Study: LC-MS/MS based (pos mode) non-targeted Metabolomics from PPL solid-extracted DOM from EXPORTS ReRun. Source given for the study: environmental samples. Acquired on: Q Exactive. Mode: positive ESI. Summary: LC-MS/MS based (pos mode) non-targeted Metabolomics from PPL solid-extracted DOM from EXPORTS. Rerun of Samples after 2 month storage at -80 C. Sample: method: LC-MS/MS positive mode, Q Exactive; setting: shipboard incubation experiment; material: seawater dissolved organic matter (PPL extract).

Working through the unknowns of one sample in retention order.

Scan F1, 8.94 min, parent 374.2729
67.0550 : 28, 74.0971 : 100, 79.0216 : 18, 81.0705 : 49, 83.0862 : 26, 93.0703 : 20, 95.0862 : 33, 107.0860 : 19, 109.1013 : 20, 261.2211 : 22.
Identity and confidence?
Fragments with one fitting formula: 109.1013 C8H13+, 107.0860 C8H11+, 95.0862 C7H11+, 93.0703 C7H9+, 83.0862 C6H11+, 81.0705 C6H9+, 74.0971 C4H12N+. Ranked ion formulas (unconfirmed): C20H40NO3S+ (74% of fragment height).

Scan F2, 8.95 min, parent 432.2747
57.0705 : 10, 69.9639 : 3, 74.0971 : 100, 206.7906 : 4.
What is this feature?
Ion formula probably C25H38NO5+. Another ion of the same compound would help confirm this. Estimated probability 0.59.
Annotated peaks: 57.0705 C4H9+; 74.0971 C4H12N+

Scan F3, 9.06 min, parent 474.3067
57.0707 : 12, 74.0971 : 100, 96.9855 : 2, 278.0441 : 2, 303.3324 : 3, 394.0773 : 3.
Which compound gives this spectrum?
Fragments with one fitting formula: 74.0971 C4H12N+. Ranked ion formulas (unconfirmed): C24H44NO8+ (50% of fragment height).
